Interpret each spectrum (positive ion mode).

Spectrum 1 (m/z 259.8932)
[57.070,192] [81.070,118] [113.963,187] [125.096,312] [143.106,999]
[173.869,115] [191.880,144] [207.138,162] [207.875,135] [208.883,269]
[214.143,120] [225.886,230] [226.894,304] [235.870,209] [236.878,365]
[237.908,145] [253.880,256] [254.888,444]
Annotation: Low-mass fragments fit 57.070 C4H9+. Retention time: 4.2 min.

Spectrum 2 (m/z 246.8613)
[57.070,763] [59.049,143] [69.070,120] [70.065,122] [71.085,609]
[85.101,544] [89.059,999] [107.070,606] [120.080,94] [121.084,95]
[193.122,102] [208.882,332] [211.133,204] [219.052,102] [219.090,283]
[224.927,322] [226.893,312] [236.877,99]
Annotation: Unknown. Retention time: 4.2 min.

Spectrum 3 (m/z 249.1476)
[57.070,318] [C4H9+] [59.049,693] [C3H7O+] [69.070,242] [C5H9+] [89.059,175] [97.064,173] [C6H9O+]
[101.059,215] [C5H9O2+] [115.075,324] [C6H11O2+] [144.994,224] [161.096,479] [C11H13O+ (loss of C4H8O2)] [176.971,199]
[189.126,214] [C13H17O+ (loss of C2H4O2)] [191.142,205] [C13H19O+ (loss of C2H2O2)] [203.036,190] [221.046,999] [225.885,257]
[226.922,742] [231.137,332] [C15H19O2+ (loss of H2O)] [249.148,534] [precursor]
Annotation: Ion C15H21O3+, likely [M+H]+ of C15H20O3; structure open. Retention time: 4.2 min.

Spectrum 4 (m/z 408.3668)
[57.070,391] [C4H9+] [59.049,181] [C3H7O+] [69.070,125] [C5H9+] [71.085,286] [C5H11+] [74.096,94]
[81.069,108] [C6H9+] [85.101,229] [C6H13+] [89.059,999] [95.085,106] [C7H11+] [101.059,447] [C5H9O2+]
[107.070,94] [C4H11O3+] [133.085,605] [151.096,95] [C6H15O4+] [177.112,108] [195.122,491] [C8H19O5+]
[308.806,139] [336.802,115] [363.309,224] [C20H43O5+ (loss of C2H7N)]
Annotation: Ion C22H50NO5+, likely [M+NH4]+ of C22H46O5; structure open. Retention time: 4.3 min.
Possible structures for C22H46O5 [M+NH4]+ (probability): 2-[2-[2-(2-tetradecoxyethoxy)ethoxy]ethoxy]ethanol, CCCCCCCCCCCCCCOCCOCCOCCOCCO, p=0.46; none of these, p=0.54

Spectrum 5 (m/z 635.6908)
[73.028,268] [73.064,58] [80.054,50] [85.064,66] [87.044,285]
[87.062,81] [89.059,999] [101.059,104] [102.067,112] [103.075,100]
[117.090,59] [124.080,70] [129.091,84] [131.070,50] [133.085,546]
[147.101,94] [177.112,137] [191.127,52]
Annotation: Low-mass fragments fit 147.101 C7H15O3+, 133.085 C6H13O3+, 131.070 C6H11O3+, 129.091 C7H13O2+, 117.090 C6H13O2+, 103.075 C5H11O2+, 101.059 C5H9O2+, 89.059 C4H9O2+, 87.044 C4H7O2+, 85.064 C5H9O+, 73.064 C4H9O+, 73.028 C3H5O2+. Retention time: 4.1 min.

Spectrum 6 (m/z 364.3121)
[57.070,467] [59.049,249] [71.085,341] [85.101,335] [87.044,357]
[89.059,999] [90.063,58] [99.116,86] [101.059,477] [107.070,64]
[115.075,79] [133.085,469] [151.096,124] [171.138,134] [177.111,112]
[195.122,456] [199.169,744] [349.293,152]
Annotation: Tentative composition C20H43O5+. The selected precursor is its M+1 isotope peak. Retention time: 4.3 min.

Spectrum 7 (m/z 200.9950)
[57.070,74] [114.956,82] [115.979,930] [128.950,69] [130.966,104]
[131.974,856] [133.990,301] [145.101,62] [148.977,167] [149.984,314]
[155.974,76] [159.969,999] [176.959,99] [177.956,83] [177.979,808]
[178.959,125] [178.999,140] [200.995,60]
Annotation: Likely inorganic or metal-containing ion. Retention time: 4.1 min.

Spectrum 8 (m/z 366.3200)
[57.070,513] [C4H9+] [59.049,283] [C3H7O+] [69.070,68] [C5H9+] [71.085,370] [C5H11+] [85.101,327] [C6H13+]
[87.044,184] [C4H7O2+] [89.059,999] [99.117,67] [C7H15+] [101.059,438] [C5H9O2+] [107.070,69] [C4H11O3+]
[115.075,67] [C6H11O2+] [133.085,561] [151.096,153] [C6H15O4+] [171.137,128] [C10H19O2+] [177.112,164]
[195.122,579] [C8H19O5+] [199.169,786] [C12H23O2+] [349.293,154] [C19H41O5+ (loss of NH3)]
Annotation: Tentatively 2-[2-[2-(2-undecoxyethoxy)ethoxy]ethoxy]ethanol, CCCCCCCCCCCOCCOCCOCCOCCO or a related isomer (C19H40O5, [M+NH4]+). Likely class: Organooxygen compounds. Retention time: 4.2 min.
Possible structures for C19H40O5 [M+NH4]+ (probability): 2-[2-[2-(2-undecoxyethoxy)ethoxy]ethoxy]ethanol, CCCCCCCCCCCOCCOCCOCCOCCO, p=0.16; none of these, p=0.84

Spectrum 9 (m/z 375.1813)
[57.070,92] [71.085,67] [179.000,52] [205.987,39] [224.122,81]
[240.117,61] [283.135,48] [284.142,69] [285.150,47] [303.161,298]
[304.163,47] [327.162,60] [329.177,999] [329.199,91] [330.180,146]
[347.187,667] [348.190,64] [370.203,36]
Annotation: Precursor loses CO to 347.187, CH2O2 to 329.177. Low-mass fragments fit 71.085 C5H11+, 57.070 C4H9+. Formula candidates: C20H28N2O3P+, score 0.38. Retention time: 4.2 min.

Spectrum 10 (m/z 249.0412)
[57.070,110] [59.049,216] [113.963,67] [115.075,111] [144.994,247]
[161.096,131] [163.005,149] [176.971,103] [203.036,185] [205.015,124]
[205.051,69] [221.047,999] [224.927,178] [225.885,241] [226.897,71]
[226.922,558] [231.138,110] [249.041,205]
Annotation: Precursor loses CO to 221.047, CH2O2 to 203.036. Low-mass fragments fit 115.075 C6H11O2+, 59.049 C3H7O+, 57.070 C4H9+. Retention time: 4.1 min.

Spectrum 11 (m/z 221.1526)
[57.070,265] [C4H9+] [59.049,194] [C3H7O+] [87.044,248] [C4H7O2+] [109.101,161] [C8H13+] [111.080,180] [C7H11O+]
[130.966,131] [132.982,142] [133.101,118] [C10H13+ (loss of C4H8O2)] [137.096,122] [C9H13O+ (loss of C5H8O)] [144.982,999]
[145.966,167] [162.992,200] [165.090,141] [C10H13O2+ (loss of C4H8)] [175.148,190] [C13H19+ (loss of CH2O2)] [193.158,208] [C13H21O+ (loss of CO)]
[203.142,126] [C14H19O+ (loss of H2O)] [203.179,155] [221.153,407] [precursor]
Annotation: Ion C14H21O2+, likely [M+H]+ of C14H20O2; structure open. Retention time: 4.3 min.

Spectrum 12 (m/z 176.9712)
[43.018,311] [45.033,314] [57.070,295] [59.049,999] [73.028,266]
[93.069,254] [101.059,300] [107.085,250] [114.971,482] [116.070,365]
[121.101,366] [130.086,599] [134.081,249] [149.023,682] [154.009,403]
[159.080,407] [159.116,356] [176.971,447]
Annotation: Not annotated. Retention time: 4.4 min.

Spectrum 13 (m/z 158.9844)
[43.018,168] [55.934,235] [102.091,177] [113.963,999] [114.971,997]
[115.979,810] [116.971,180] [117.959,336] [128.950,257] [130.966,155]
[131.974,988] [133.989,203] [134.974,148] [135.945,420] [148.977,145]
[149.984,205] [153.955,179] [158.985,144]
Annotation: Reads as iron adduct ion (FeC3H7N2O2+). Retention time: 4.2 min.

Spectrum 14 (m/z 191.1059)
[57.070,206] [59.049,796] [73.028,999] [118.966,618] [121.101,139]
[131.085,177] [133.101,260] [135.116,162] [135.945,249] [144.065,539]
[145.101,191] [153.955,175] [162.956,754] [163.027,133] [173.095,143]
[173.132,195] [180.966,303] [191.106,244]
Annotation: Composition C12H15O2+; not identified further. Retention time: 4.4 min.

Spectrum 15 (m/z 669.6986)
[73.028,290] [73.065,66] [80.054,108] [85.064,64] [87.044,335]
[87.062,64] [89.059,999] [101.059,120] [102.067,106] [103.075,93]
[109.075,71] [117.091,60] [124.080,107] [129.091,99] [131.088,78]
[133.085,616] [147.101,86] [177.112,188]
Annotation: Low-mass fragments fit 147.101 C7H15O3+, 133.085 C6H13O3+, 129.091 C7H13O2+, 117.091 C6H13O2+, 103.075 C5H11O2+, 101.059 C5H9O2+, 89.059 C4H9O2+, 87.044 C4H7O2+, 85.064 C5H9O+, 73.065 C4H9O+, 73.028 C3H5O2+. Retention time: 4.3 min.

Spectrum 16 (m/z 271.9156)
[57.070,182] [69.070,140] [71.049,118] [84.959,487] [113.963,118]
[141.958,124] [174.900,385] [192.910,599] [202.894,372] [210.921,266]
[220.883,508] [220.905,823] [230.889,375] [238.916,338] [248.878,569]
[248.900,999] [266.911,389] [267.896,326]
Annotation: Likely inorganic or metal-containing ion. This scan alone may not settle the call. Retention time: 4.2 min.

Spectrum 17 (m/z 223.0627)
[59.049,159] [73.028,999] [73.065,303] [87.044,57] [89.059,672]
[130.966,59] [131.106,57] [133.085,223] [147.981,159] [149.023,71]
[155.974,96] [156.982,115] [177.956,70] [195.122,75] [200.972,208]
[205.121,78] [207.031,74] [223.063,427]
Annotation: Low-mass fragments fit 133.085 C6H13O3+, 131.106 C7H15O2+, 89.059 C4H9O2+, 87.044 C4H7O2+, 73.065 C4H9O+, 73.028 C3H5O2+, 59.049 C3H7O+. Retention time: 4.3 min.

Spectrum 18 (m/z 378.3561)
[57.070,524] [C4H9+] [59.049,103] [C3H7O+] [60.080,79] [69.070,94] [C5H9+] [71.085,590] [C5H11+]
[73.028,143] [C3H5O2+] [85.101,346] [C6H13+] [87.044,185] [C4H7O2+] [89.059,999] [97.101,53] [C7H13+]
[101.059,366] [C5H9O2+] [133.086,370] [151.096,216] [C6H15O4+] [169.045,53] [195.061,53]
[195.122,130] [227.200,903] [228.203,334]
Annotation: Tentatively 2-[2-(2-pentadecoxyethoxy)ethoxy]ethanol, CCCCCCCCCCCCCCCOCCOCCOCCO or a related isomer (C21H44O4, [M+NH4]+). Retention time: 4.3 min.
Possible structures for C21H44O4 [M+NH4]+ (probability): 2-[2-(2-pentadecoxyethoxy)ethoxy]ethanol, CCCCCCCCCCCCCCCOCCOCCOCCO, p=0.34; none of these, p=0.66

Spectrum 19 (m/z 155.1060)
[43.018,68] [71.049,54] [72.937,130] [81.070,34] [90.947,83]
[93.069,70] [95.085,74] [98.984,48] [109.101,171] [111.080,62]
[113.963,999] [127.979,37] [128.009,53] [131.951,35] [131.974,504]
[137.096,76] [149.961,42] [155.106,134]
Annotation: Ion C9H15O2+, likely [M+H]+ of C9H14O2; structure open. Much of the strong signal is not assigned to this ion. Retention time: 4.4 min.

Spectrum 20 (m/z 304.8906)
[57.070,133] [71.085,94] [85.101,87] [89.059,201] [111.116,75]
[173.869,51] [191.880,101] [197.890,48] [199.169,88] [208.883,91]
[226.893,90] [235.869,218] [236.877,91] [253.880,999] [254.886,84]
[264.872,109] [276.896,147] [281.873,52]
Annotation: Likely metal adduct ion. Retention time: 4.1 min.

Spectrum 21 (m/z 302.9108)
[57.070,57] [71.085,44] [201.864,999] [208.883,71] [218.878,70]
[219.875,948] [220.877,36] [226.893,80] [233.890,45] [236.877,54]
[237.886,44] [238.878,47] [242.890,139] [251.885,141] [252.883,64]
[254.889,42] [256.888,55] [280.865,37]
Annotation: Likely inorganic or metal-containing ion. Retention time: 4.1 min.

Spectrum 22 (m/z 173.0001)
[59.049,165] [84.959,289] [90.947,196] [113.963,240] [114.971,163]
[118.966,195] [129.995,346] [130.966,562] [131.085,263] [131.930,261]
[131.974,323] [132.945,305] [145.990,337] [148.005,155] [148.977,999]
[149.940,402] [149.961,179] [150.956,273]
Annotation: Reads as iron adduct ion (FeC4H9N2O2+). Retention time: 4.2 min.

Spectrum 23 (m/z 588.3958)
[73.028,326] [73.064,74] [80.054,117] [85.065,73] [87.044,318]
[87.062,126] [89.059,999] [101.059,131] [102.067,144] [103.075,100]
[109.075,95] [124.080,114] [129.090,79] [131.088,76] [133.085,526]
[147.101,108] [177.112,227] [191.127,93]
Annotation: Low-mass fragments fit 147.101 C7H15O3+, 133.085 C6H13O3+, 129.090 C7H13O2+, 103.075 C5H11O2+, 101.059 C5H9O2+, 89.059 C4H9O2+, 87.044 C4H7O2+, 85.065 C5H9O+, 73.064 C4H9O+, 73.028 C3H5O2+. Retention time: 4.2 min.

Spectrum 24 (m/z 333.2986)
[57.070,431] [C4H9+] [59.049,43] [C3H7O+] [69.070,36] [71.085,389] [C5H11+] [73.028,36]
[85.101,282] [C6H13+] [87.044,186] [C4H7O2+] [89.059,517] [95.085,22] [99.116,30]
[107.070,24] [109.101,21] [133.085,101] [151.096,173] [C6H15O4+] [227.200,999]
[228.203,112]
Annotation: Composition C19H41O4+; not identified further. Likely class: Organooxygen compounds. Retention time: 4.3 min.

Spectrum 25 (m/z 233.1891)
[57.070,55] [C4H9+] [59.049,48] [C3H7O+] [71.049,35] [C4H7O+] [95.049,39] [C6H7O+] [119.085,38] [C9H11+]
[145.101,89] [C11H13+ (loss of C5H12O)] [147.080,43] [C10H11O+ (loss of C6H14)] [157.101,43] [173.095,50] [173.132,41] [C13H17+ (loss of C3H8O)]
[175.111,44] [C12H15O+ (loss of C4H10)] [187.148,33] [C14H19+ (loss of C2H6O)] [191.142,33] [C13H19O+ (loss of C3H6)] [194.940,37] [205.074,51]
[215.142,119] [217.106,90] [233.189,999] [precursor]
Annotation: Tentative composition C16H25O+. May be an in-source fragment. Retention time: 4.2 min.

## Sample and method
Organism: Archangium primigenium
Mass spectrometer: Orbitrap Fusion
Method: Orbitrap Fusion
Study: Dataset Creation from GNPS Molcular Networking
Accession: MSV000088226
